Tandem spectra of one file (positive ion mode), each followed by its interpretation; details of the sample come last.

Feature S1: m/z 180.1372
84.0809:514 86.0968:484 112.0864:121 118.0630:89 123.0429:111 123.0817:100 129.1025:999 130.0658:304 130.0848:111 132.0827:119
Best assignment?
Low-mass fragments fit 112.0864 C5H10N3+, 86.0968 C5H12N+, 84.0809 C5H10N+. Commonly read as 86.0968 (leucine or isoleucine immonium), 84.0809 (lysine or pipecolate immonium), though other structures fit. No confident formula. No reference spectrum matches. tR 1.1 min.

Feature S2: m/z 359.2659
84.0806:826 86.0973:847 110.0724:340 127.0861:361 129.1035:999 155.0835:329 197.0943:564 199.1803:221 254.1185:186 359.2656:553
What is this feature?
Fragment formulas: 129.1035 C6H13N2O+, 127.0861 C6H11N2O+, 86.0973 C5H12N+, 84.0806 C5H10N+. Likely formula C17H34N4O4 ([M+H]+, ion C17H35N4O4+). tR 1.1 min.

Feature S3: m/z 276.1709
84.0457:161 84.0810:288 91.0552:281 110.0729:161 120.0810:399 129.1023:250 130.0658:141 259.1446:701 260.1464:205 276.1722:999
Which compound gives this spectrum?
Losses from the precursor: NH3 to 259.1446. Peaks explained: 259.1446 C15H19N2O2+, 120.0810 C8H10N+, 84.0810 C5H10N+. Likely formula C15H21N3O2 ([M+H]+, ion C15H22N3O2+). tR 1.1 min.

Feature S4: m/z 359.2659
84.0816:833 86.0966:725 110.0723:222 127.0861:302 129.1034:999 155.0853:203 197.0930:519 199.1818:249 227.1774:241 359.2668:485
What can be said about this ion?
Fragments: 197.0930 C9H13N2O3+, 129.1034 C6H13N2O+, 86.0966 C5H12N+, 84.0816 C5H10N+. Likely formula C17H34N4O4 ([M+H]+, ion C17H35N4O4+). tR 1.1 min.

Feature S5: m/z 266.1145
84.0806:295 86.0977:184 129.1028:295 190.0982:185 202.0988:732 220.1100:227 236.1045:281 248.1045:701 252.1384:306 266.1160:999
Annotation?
Losses from the precursor: H2O to 248.1045, CH2O to 236.1045, CH2O2 to 220.1100, CH2O2 + H2O to 202.0988. Fragment formulas: 248.1045 C12H14N3O3+, 202.0988 C11H12N3O+, 129.1028 C6H13N2O+, 84.0806 C5H10N+. Likely formula C12H15N3O4 ([M+H]+, ion C12H16N3O4+). tR 1.1 min.

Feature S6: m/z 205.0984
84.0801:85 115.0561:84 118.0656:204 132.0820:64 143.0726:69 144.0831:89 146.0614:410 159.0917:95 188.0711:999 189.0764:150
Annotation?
Losses from the precursor: NH3 to 188.0711. Fragment formulas: 188.0711 C11H10NO2+, 159.0917 C10H11N2+, 132.0820 C9H10N+, 118.0656 C8H8N+, 84.0801 C5H10N+. [M+H]+ of C11H12N2O2, probably Tryptophan, NC(Cc1c[nH]c2ccccc12)C(=O)O. Likely class: Indoles and derivatives. tR 1.1 min.
Possible structures for C11H12N2O2 [M+H]+ (probability): Tryptophan, NC(Cc1c[nH]c2ccccc12)C(=O)O (0.81); other (0.19)

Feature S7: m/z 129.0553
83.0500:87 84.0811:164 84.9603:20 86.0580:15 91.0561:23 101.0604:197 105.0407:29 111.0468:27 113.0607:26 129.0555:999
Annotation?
Losses from the precursor: CO to 101.0604, CH2O2 to 83.0500. Low-mass fragments fit 113.0607 C6H9O2+, 101.0604 C5H9O2+, 83.0500 C5H7O+. No confident formula. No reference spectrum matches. tR 1.1 min.

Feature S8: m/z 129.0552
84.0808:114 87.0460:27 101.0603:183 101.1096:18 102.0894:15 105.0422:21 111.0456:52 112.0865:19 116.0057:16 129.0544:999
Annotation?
Losses from the precursor: H2O to 111.0456, CO to 101.0603. Low-mass fragments fit 101.0603 C5H9O2+. No confident formula. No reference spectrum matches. tR 1.2 min.

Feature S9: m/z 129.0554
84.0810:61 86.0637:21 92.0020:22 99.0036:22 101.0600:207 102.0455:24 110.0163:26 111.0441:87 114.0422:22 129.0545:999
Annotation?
Losses from the precursor: H2O to 111.0441, HCN to 102.0455, CO to 101.0600. No confident formula. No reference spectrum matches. tR 1.2 min.

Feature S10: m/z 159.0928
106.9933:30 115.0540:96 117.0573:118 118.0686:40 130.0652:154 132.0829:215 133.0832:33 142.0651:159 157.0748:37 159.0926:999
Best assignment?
Losses from the precursor: NH3 to 142.0651, HCN to 132.0829. Composition C10H11N2+; not identified further. A better scan would help confirm this. tR 1.2 min.
Possible structures (probability): 1,2,3,4-tetrahydropyrrolo[2,3-b]indole, c1ccc2c3c([nH]c2c1)NCC3 as [M+H]+ (0.17); 2-amino-1-(1H-indol-3-yl)ethanol, NCC(O)c1c[nH]c2ccccc12 as [M+H-H2O]+ (0.03); other (0.80)

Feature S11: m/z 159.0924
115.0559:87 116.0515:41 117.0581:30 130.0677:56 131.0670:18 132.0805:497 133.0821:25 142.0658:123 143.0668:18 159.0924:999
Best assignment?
Losses from the precursor: NH3 to 142.0658, HCN to 132.0805. Composition C10H11N2+; not identified further. A better scan would help confirm this. tR 1.2 min.
Possible structures (probability): 1,2,3,4-tetrahydropyrrolo[2,3-b]indole, c1ccc2c3c([nH]c2c1)NCC3 as [M+H]+ (0.17); 2-amino-1-(1H-indol-3-yl)ethanol, NCC(O)c1c[nH]c2ccccc12 as [M+H-H2O]+ (0.03); other (0.80)

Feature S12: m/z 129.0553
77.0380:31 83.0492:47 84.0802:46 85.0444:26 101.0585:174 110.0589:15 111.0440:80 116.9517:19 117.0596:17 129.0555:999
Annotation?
Losses from the precursor: H2O to 111.0440, CH2O2 to 83.0492. Low-mass fragments fit 77.0380 C6H5+. No confident formula. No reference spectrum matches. tR 1.2 min.

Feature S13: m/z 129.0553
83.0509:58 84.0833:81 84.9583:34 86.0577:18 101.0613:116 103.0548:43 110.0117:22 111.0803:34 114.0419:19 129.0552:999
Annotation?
Losses from the precursor: CO to 101.0613. Composition C6H9O3+; not identified further. A better scan would help confirm this. tR 1.2 min.

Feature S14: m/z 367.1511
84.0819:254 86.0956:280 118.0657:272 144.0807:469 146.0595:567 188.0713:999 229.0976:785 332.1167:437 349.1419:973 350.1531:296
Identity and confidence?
Losses from the precursor: H2O to 349.1419. Assigned ions: 349.1419 C17H21N2O6+, 229.0976 C13H13N2O2+, 188.0713 C11H10NO2+. [M+H]+ of C17H22N2O7; probably 1-beta-D-Glucopyranosyl-L-tryptophan, NC(Cc1cn(C2OC(CO)C(O)C(O)C2O)c2ccccc12)C(=O)O or a near isomer. tR 1.2 min.
Possible structures for C17H22N2O7 [M+H]+ (probability): 1-beta-D-Glucopyranosyl-L-tryptophan, NC(Cc1cn(C2OC(CO)C(O)C(O)C2O)c2ccccc12)C(=O)O (0.18); Tryptophan 2-C-mannoside, NC(Cc1c(C2OC(CO)C(O)C(O)C2O)[nH]c2ccccc12)C(=O)O (0.11); other (0.71)

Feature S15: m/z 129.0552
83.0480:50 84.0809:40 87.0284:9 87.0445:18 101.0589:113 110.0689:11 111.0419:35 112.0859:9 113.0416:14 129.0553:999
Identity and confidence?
Losses from the precursor: C2H2O to 87.0445. Low-mass fragments fit 87.0445 C4H7O2+. No confident formula. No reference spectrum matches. tR 1.2 min.

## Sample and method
Organism or sample type: Eggerthella lenta
Mass spectrometer: maXis
Preparation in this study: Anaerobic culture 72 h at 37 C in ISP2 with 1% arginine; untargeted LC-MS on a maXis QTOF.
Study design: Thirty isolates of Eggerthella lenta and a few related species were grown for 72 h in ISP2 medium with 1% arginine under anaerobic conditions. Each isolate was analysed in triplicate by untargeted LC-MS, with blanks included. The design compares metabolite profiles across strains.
Time: 72 h
Setting: anaerobic, 37 C
Medium: ISP2 with 1% arginine
Method: maXis
Strain: DSM15644
Data set: UCSF E lenta cultures of 30 isolates
Tags: culture
Repository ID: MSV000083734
